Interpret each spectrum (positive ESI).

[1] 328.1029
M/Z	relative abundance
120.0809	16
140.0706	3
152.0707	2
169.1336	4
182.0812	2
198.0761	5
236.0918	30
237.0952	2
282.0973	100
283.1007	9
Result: [M+H]+ of C14H17NO8; best candidate, uncertain: O=C(O)CCC(NC(Cc1ccc(O)c(O)c1)C(=O)O)C(=O)O. Likely class: Carboxylic acids and derivatives. Estimated probability 0.57. It comes off at 152 s.
Fragment ions: m/z 120.0809 C8H10N+; m/z 198.0761 C9H12NO4+; m/z 236.0918 C12H14NO4+ loss of C2H4O4; m/z 282.0973 C13H16NO6+ loss of CH2O2
Chance of each structure for C14H17NO8 [M+H]+: O=C(O)CCC(NC(Cc1ccc(O)c(O)c1)C(=O)O)C(=O)O, p=0.57; other, p=0.43

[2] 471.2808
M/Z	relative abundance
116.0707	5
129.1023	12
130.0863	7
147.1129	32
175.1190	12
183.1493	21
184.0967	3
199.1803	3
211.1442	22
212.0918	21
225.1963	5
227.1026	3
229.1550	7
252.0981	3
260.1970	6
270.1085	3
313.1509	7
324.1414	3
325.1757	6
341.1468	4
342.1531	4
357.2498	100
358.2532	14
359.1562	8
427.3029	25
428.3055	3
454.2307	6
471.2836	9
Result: Likely formula C22H38N4O7 ([M+H]+, ion C22H39N4O7+). Estimated probability 0.79. It comes off at 141 s.
Fragment ions: m/z 116.0707 C5H10NO2+; m/z 129.1023 C6H13N2O+; m/z 130.0863 C6H12NO2+; m/z 147.1129 C6H15N2O2+; m/z 175.1190 C6H15N4O2+; m/z 183.1493 C10H19N2O+; m/z 211.1442 C11H19N2O2+; m/z 212.0918 C10H14NO4+; m/z 225.1963 C13H25N2O+; m/z 229.1550 C11H21N2O3+; m/z 260.1970 C12H26N3O3+; m/z 313.1509 C13H21N4O5+; m/z 325.1757 C16H25N2O5+; m/z 341.1468 C14H21N4O6+; m/z 357.2498 C17H33N4O4+; m/z 359.1562 C14H23N4O7+; m/z 471.2836 C22H39N4O7+ (precursor)

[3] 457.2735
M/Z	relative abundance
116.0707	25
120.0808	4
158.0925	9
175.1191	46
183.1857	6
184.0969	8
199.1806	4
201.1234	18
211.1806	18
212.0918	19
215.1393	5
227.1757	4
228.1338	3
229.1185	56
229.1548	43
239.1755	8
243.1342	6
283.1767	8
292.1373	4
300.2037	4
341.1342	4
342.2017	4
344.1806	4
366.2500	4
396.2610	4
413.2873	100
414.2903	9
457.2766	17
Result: Small ions: 158.0925 C6H12N3O2+, 116.0707 C5H10NO2+. It comes off at 161 s.

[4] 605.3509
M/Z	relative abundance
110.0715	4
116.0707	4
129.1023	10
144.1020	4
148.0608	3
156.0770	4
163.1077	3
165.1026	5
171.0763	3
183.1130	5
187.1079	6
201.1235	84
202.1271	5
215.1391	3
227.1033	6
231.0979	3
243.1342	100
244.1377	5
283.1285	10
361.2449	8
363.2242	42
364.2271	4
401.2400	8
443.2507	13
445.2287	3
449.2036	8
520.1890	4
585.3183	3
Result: Likely formula C26H48N6O10 ([M+H]+, ion C26H49N6O10+). Likely class: Fatty Acyls. Estimated probability 0.98. It comes off at 139 s.
Fragment ions: m/z 110.0715 C5H8N3+; m/z 116.0707 C5H10NO2+; m/z 129.1023 C6H13N2O+; m/z 165.1026 C9H13N2O+; m/z 183.1130 C9H15N2O2+; m/z 187.1079 C8H15N2O3+; m/z 201.1235 C9H17N2O3+; m/z 243.1342 C11H19N2O4+; m/z 283.1285 C13H19N2O5+; m/z 361.2449 C16H33N4O5+; m/z 363.2242 C15H31N4O6+; m/z 443.2507 C20H35N4O7+
Chance of each structure for C26H48N6O10 [M+H]+: CC(=O)N(O)CCCCCNC(=O)CCC(=O)N(O)CCCCCNC(=O)CCC(=O)N(O)CCCCCNC(=O)O, p=0.11; other, p=0.89

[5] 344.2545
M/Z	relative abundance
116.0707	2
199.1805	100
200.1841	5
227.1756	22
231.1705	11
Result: Tentatively Ile-Leu-Val, CCC(C)C(N)C(=O)NC(CC(C)C)C(=O)NC(C(=O)O)C(C)C or a related isomer (C17H33N3O4, [M+H]+). Estimated probability 0.51. It comes off at 148 s.
Fragment ions: m/z 199.1805 C11H23N2O+; m/z 227.1756 C12H23N2O2+; m/z 231.1705 C11H23N2O3+
Chance of each structure for C17H33N3O4 [M+H]+: Leu-Leu-Val, CC(C)CC(N)C(=O)NC(CC(C)C)C(=O)NC(C(=O)O)C(C)C, p=0.05; Ile-Ile-Val, CCC(C)C(N)C(=O)NC(C(=O)NC(C(=O)O)C(C)C)C(C)CC, p=0.05; Ile-Leu-Val, CCC(C)C(N)C(=O)NC(CC(C)C)C(=O)NC(C(=O)O)C(C)C, p=0.04; Leu-Ile-Val, CCC(C)C(NC(=O)C(N)CC(C)C)C(=O)NC(C(=O)O)C(C)C, p=0.03; other, p=0.83

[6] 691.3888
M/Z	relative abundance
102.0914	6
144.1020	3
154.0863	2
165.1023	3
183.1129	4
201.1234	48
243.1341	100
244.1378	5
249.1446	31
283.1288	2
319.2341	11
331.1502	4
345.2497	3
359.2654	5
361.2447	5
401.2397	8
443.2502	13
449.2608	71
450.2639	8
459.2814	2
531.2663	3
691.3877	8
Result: Likely formula C30H54N6O12 ([M+H]+, ion C30H55N6O12+). Estimated probability 0.71. It comes off at 150 s.
Fragment ions: m/z 102.0914 C5H12NO+; m/z 201.1234 C9H17N2O3+; m/z 243.1341 C11H19N2O4+; m/z 249.1446 C10H21N2O5+; m/z 319.2341 C14H31N4O4+; m/z 331.1502 C14H23N2O7+; m/z 359.2654 C17H35N4O4+; m/z 361.2447 C16H33N4O5+; m/z 449.2608 C19H37N4O8+; m/z 691.3877 C30H55N6O12+ (precursor)

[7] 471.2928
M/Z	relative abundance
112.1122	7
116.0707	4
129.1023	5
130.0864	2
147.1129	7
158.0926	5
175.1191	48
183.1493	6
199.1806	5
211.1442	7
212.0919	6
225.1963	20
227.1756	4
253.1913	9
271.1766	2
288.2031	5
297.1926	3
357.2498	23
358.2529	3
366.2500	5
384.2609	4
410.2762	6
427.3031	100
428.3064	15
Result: Neutral losses: CO2 to 427.3031. Small ions: 158.0926 C6H12N3O2+, 147.1129 C6H15N2O2+, 129.1023 C6H13N2O+, 112.1122 C7H14N+. Ranked ion formulas (unconfirmed): C21H39N6O6+ 0.26. It comes off at 139 s.

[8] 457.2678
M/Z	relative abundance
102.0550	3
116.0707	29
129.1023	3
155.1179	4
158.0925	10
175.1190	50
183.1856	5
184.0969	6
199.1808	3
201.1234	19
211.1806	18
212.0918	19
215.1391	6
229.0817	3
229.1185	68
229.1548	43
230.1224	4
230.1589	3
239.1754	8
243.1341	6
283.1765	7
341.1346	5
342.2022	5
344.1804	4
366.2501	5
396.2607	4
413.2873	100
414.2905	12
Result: Ion formula probably C21H37N4O7+. This scan alone may not settle the call. Estimated probability 0.71. It comes off at 160 s.
Fragment ions: m/z 116.0707 C5H10NO2+; m/z 155.1179 C8H15N2O+; m/z 158.0925 C6H12N3O2+; m/z 175.1190 C6H15N4O2+; m/z 183.1856 C11H23N2+; m/z 184.0969 C9H14NO3+; m/z 201.1234 C9H17N2O3+; m/z 211.1806 C12H23N2O+; m/z 212.0918 C10H14NO4+; m/z 215.1391 C10H19N2O3+; m/z 229.1185 C10H17N2O4+; m/z 229.1548 C11H21N2O3+; m/z 239.1754 C13H23N2O2+; m/z 243.1341 C11H19N2O4+; m/z 341.1346 C15H21N2O7+; m/z 342.2022 C16H28N3O5+

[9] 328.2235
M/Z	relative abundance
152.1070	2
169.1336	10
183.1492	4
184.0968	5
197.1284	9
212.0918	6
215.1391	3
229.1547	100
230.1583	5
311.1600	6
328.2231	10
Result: Tentatively Diprotin B, CC(C)CC(NC(=O)C1CCCN1C(=O)C(N)C(C)C)C(=O)O or a related isomer (C16H29N3O4, [M+H]+). Likely class: Carboxylic acids and derivatives. Estimated probability 0.53. It comes off at 161 s.
Fragment ions: m/z 169.1336 C9H17N2O+; m/z 183.1492 C10H19N2O+; m/z 184.0968 C9H14NO3+; m/z 197.1284 C10H17N2O2+; m/z 212.0918 C10H14NO4+; m/z 229.1547 C11H21N2O3+ loss of C5H9NO; m/z 328.2231 C16H30N3O4+ (precursor)
Chance of each structure for C16H29N3O4 [M+H]+: Diprotin B, CC(C)CC(NC(=O)C1CCCN1C(=O)C(N)C(C)C)C(=O)O, p=0.38; CCC(C)C(NC(=O)C1CCCN1C(=O)C(N)C(C)C)C(=O)O, p=0.31; other, p=0.31

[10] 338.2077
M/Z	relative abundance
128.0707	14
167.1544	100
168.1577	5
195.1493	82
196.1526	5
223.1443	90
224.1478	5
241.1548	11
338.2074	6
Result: Likely formula C17H27N3O4 ([M+H]+, ion C17H28N3O4+). Likely class: Carboxylic acids and derivatives. Estimated probability 0.89. It comes off at 151 s.
Fragment ions: m/z 128.0707 C6H10NO2+; m/z 167.1544 C10H19N2+; m/z 195.1493 C11H19N2O+; m/z 223.1443 C12H19N2O2+; m/z 241.1548 C12H21N2O3+ loss of C5H7NO; m/z 338.2074 C17H28N3O4+ (precursor)

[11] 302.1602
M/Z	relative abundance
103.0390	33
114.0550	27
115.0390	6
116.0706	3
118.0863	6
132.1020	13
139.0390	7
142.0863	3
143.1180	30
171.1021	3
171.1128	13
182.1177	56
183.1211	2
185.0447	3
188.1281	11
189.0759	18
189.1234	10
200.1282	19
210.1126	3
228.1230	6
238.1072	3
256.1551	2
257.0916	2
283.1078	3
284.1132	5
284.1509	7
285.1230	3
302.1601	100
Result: Ion formula probably C14H24NO6+. Estimated probability 0.76. It comes off at 152 s.
Fragment ions: m/z 103.0390 C4H7O3+; m/z 114.0550 C5H8NO2+; m/z 115.0390 C5H7O3+; m/z 116.0706 C5H10NO2+; m/z 118.0863 C5H12NO2+; m/z 132.1020 C6H14NO2+; m/z 139.0390 C7H7O3+; m/z 142.0863 C7H12NO2+; m/z 171.1021 C9H15O3+; m/z 182.1177 C10H16NO2+; m/z 185.0447 C8H9O5+; m/z 188.1281 C9H18NO3+; m/z 189.0759 C8H13O5+; m/z 200.1282 C10H18NO3+; m/z 210.1126 C11H16NO3+ loss of C3H8O3; m/z 228.1230 C11H18NO4+ loss of C3H6O2; m/z 238.1072 C12H16NO4+ loss of C2H8O2; m/z 256.1551 C13H22NO4+ loss of CH2O2; m/z 302.1601 C14H24NO6+ (precursor)

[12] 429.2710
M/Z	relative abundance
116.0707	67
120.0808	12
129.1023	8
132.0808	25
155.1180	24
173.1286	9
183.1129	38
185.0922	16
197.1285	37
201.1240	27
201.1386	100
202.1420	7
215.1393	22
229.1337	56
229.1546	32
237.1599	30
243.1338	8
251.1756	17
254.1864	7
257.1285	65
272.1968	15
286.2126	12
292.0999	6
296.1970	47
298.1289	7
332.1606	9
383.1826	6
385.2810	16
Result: The ion is C20H37N4O6+. Likely class: Polypeptides. This scan alone may not settle the call. Estimated probability 0.97. It comes off at 153 s.
Fragment ions: m/z 116.0707 C5H10NO2+; m/z 120.0808 C8H10N+; m/z 129.1023 C6H13N2O+; m/z 132.0808 C9H10N+; m/z 155.1180 C8H15N2O+; m/z 173.1286 C8H17N2O2+; m/z 183.1129 C9H15N2O2+; m/z 185.0922 C8H13N2O3+; m/z 197.1285 C10H17N2O2+; m/z 201.1240 C9H17N2O3+; m/z 201.1386 C13H17N2+; m/z 215.1393 C10H19N2O3+; m/z 229.1337 C14H17N2O+; m/z 229.1546 C11H21N2O3+; m/z 237.1599 C13H21N2O2+; m/z 243.1338 C11H19N2O4+; m/z 251.1756 C14H23N2O2+; m/z 254.1864 C13H24N3O2+; m/z 272.1968 C13H26N3O3+; m/z 286.2126 C14H28N3O3+; m/z 296.1970 C15H26N3O3+; m/z 298.1289 C14H20NO6+; m/z 385.2810 C19H37N4O4+ loss of CO2

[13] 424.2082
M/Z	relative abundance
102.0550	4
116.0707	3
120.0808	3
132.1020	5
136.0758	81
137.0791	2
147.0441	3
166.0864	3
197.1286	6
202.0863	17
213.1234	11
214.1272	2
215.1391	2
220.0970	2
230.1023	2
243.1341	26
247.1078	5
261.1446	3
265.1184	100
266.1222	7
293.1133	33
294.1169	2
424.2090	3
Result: Tentatively Tyr-Leu-Glu, CC(C)CC(NC(=O)C(N)Cc1ccc(O)cc1)C(=O)NC(CCC(=O)O)C(=O)O or a related isomer (C20H29N3O7, [M+H]+). Estimated probability 0.51. It comes off at 148 s.
Fragment ions: m/z 102.0550 C4H8NO2+; m/z 132.1020 C6H14NO2+; m/z 136.0758 C8H10NO+; m/z 197.1286 C10H17N2O2+; m/z 202.0863 C12H12NO2+; m/z 213.1234 C10H17N2O3+; m/z 243.1341 C11H19N2O4+; m/z 247.1078 C13H15N2O3+; m/z 265.1184 C13H17N2O4+; m/z 293.1133 C14H17N2O5+; m/z 424.2090 C20H30N3O7+ (precursor)

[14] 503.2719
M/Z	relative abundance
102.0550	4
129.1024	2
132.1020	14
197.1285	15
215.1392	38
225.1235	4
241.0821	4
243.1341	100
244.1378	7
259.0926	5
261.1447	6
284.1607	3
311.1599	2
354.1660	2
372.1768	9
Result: Tentatively CC(C)CC(N)C(=O)NC(CCC(=O)O)C(=O)NC(CCC(=O)O)C(=O)NC(CC(C)C)C(=O)O or a related isomer (C22H38N4O9, [M+H]+). Likely class: Polypeptides. Estimated probability 0.51. It comes off at 147 s.
Fragment ions: m/z 102.0550 C4H8NO2+; m/z 132.1020 C6H14NO2+; m/z 197.1285 C10H17N2O2+; m/z 215.1392 C10H19N2O3+; m/z 225.1235 C11H17N2O3+; m/z 243.1341 C11H19N2O4+; m/z 259.0926 C10H15N2O6+; m/z 261.1447 C11H21N2O5+; m/z 372.1768 C16H26N3O7+
Chance of each structure for C22H38N4O9 [M+H]+: CC(C)CC(N)C(=O)NC(CCC(=O)O)C(=O)NC(CCC(=O)O)C(=O)NC(CC(C)C)C(=O)O, p=0.16; other, p=0.84

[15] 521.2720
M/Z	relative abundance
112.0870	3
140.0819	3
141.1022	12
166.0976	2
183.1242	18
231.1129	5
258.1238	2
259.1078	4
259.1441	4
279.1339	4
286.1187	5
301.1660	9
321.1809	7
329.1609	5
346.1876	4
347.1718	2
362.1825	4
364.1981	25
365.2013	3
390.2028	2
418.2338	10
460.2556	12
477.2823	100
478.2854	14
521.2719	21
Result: Ion formula probably C24H37N6O7+. Estimated probability 0.60. It comes off at 152 s.
Fragment ions: m/z 141.1022 C7H13N2O+; m/z 183.1242 C8H15N4O+; m/z 231.1129 C13H15N2O2+; m/z 259.1078 C14H15N2O3+; m/z 286.1187 C15H16N3O3+; m/z 321.1809 C17H25N2O4+; m/z 362.1825 C17H24N5O4+; m/z 364.1981 C17H26N5O4+; m/z 418.2338 C22H32N3O5+; m/z 460.2556 C23H34N5O5+ loss of CH3NO2; m/z 477.2823 C23H37N6O5+ loss of CO2; m/z 521.2719 C24H37N6O7+ (precursor)

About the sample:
Source: Streptomyces sp. YR375
Mass spectrometer: Q Exactive
Preparation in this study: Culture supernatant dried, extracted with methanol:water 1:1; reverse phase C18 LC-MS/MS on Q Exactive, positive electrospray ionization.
Run details: extract: methanol-water (1:1); material: culture supernatant; strain: Streptomyces sp. YR375; method: C18 reverse phase, positive mode, Q Exactive; medium: R2A
Project: Populus trees 153 microbial isolates
Keywords: Populus tree, Plant-microbiome
MassIVE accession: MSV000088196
